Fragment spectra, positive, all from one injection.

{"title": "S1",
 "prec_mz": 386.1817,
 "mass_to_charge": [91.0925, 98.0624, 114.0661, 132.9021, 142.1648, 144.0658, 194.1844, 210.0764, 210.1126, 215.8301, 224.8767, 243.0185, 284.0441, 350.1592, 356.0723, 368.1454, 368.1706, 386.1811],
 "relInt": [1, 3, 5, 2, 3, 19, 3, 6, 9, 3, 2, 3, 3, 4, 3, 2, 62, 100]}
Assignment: Best ion formula, uncertain: C18H28NO8+. CE 15.
Annotated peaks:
  386.1811 C18H28NO8+ (precursor)
  368.1706 C18H26NO7+ (H2O lost)
  210.1126 C11H16NO3+
  210.0764 C10H12NO4+
  144.0658 C6H10NO3+

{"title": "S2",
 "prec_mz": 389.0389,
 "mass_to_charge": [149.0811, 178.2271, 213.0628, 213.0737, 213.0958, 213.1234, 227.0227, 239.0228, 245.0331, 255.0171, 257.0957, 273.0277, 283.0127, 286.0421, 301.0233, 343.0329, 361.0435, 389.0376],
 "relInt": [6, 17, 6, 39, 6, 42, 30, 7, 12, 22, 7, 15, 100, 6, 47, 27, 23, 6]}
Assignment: Likely metal adduct ion. A better scan would help confirm this. CE 15.

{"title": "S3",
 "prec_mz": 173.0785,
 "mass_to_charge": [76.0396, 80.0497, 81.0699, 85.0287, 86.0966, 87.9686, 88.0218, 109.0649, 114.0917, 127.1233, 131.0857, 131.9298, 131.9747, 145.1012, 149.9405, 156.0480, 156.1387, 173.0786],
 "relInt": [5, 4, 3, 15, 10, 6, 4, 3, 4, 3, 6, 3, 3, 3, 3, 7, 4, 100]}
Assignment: By mass alone: 80.0497 C5H6N+. No confident formula. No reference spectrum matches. CE 20.

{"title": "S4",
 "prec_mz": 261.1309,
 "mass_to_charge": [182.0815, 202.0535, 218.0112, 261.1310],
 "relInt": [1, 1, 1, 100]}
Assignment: Ion formula C10H22NaO6+; adduct and structure open. Another ion of the same compound would help confirm this. CE 20.

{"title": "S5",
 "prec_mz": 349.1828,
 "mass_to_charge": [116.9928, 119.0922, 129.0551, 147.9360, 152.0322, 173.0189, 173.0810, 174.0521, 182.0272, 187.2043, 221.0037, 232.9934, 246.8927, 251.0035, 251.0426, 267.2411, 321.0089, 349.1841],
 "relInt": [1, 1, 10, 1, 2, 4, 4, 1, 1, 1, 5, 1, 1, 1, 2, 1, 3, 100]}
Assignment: By mass alone: 129.0551 C6H9O3+. No confident formula. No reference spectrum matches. CE 20.

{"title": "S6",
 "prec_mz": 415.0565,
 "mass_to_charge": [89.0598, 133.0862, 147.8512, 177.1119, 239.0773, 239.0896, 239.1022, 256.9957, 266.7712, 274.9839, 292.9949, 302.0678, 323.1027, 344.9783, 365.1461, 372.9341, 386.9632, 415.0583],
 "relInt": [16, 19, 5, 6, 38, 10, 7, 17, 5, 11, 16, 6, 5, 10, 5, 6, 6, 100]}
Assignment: By mass alone: 133.0862 C6H13O3+, 89.0598 C4H9O2+. Commonly read as 133.0862 (polyethylene glycol unit), 89.0598 (polyethylene glycol unit), though other structures fit. No confident formula. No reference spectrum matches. CE 20.

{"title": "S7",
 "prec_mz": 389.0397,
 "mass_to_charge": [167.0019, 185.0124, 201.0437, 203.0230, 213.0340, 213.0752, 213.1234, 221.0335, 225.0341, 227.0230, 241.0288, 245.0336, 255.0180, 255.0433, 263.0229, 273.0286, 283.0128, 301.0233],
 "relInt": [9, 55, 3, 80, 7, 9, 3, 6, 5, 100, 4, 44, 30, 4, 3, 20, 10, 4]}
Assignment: Likely metal adduct ion. A better scan would help confirm this. CE 30.

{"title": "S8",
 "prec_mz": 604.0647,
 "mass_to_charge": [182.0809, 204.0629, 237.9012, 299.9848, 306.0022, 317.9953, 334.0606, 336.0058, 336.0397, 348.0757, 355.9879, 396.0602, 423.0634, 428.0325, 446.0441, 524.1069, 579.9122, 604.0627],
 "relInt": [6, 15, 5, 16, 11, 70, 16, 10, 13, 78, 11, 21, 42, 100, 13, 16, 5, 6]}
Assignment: Losses from the precursor: SO3 to 524.1069, C6H8O6 to 428.0325. No confident formula. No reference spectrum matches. CE 20.

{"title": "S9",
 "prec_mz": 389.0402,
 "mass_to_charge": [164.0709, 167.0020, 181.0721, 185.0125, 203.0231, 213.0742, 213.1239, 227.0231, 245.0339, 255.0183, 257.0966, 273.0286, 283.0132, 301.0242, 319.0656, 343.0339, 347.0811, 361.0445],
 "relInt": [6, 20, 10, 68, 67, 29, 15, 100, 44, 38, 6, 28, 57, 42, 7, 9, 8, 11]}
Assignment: Likely metal adduct ion. A better scan would help confirm this. CE 25.

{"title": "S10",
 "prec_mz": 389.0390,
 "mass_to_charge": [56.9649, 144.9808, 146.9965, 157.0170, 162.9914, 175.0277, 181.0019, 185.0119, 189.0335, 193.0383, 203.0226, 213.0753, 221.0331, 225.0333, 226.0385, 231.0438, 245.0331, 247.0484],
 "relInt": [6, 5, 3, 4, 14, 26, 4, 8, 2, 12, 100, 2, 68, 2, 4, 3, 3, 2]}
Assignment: Likely metal adduct ion. CE 50.

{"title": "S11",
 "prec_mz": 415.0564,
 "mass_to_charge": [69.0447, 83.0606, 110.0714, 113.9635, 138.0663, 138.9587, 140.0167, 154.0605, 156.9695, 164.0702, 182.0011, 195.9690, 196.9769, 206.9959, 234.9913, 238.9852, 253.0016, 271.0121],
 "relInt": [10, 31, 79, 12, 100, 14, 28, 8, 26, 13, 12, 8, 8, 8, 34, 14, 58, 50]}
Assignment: By mass alone: 138.0663 C6H8N3O+, 110.0714 C5H8N3+, 83.0606 C4H7N2+, 69.0447 C3H5N2+. Commonly read as 110.0714 (histidine immonium), though other structures fit. No confident formula. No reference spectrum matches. CE 60.

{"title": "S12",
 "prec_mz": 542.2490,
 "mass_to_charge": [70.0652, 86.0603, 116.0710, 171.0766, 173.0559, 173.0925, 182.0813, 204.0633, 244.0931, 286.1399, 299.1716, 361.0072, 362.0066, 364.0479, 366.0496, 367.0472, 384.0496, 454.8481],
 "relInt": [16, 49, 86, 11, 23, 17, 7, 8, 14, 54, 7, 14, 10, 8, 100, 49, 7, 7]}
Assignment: By mass alone: 173.0925 C7H13N2O3+, 173.0559 C6H9N2O4+, 171.0766 C7H11N2O3+, 116.0710 C5H10NO2+, 86.0603 C4H8NO+, 70.0652 C4H8N+. Commonly read as 70.0652 (proline immonium), though other structures fit. No confident formula. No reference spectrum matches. CE 25.

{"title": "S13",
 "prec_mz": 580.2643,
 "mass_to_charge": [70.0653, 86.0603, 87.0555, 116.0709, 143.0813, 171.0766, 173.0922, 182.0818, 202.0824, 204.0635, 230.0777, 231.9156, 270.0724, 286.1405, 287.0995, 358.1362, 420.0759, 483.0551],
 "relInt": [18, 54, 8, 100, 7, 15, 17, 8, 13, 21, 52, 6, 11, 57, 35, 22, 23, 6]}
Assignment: By mass alone: 173.0922 C7H13N2O3+, 171.0766 C7H11N2O3+, 143.0813 C6H11N2O2+, 116.0709 C5H10NO2+, 87.0555 C3H7N2O+, 86.0603 C4H8NO+, 70.0653 C4H8N+. Commonly read as 70.0653 (proline immonium), though other structures fit. No confident formula. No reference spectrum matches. CE 25.

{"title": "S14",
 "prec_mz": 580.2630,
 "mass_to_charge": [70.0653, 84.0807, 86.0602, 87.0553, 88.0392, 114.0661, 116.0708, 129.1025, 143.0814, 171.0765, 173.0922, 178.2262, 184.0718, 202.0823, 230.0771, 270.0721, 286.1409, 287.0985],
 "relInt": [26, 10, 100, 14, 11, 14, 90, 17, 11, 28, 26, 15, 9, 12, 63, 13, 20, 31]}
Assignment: By mass alone: 173.0922 C7H13N2O3+, 171.0765 C7H11N2O3+, 143.0814 C6H11N2O2+, 129.1025 C6H13N2O+, 116.0708 C5H10NO2+, 114.0661 C4H8N3O+, 88.0392 C3H6NO2+, 87.0553 C3H7N2O+, 86.0602 C4H8NO+, 84.0807 C5H10N+, 70.0653 C4H8N+. Commonly read as 70.0653 (proline immonium), though other structures fit. No confident formula. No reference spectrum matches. CE 40.

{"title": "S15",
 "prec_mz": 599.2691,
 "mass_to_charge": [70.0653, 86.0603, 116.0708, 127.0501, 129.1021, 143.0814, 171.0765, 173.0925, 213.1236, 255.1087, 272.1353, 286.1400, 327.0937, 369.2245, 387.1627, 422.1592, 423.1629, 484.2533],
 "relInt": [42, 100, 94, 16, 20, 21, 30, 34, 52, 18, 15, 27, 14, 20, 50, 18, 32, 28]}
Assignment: By mass alone: 173.0925 C7H13N2O3+, 171.0765 C7H11N2O3+, 143.0814 C6H11N2O2+, 129.1021 C6H13N2O+, 127.0501 C5H7N2O2+, 116.0708 C5H10NO2+, 86.0603 C4H8NO+, 70.0653 C4H8N+. Commonly read as 70.0653 (proline immonium), though other structures fit. No confident formula. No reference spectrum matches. CE 40.

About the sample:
Organism listed for the study: Homo sapiens
Dataset: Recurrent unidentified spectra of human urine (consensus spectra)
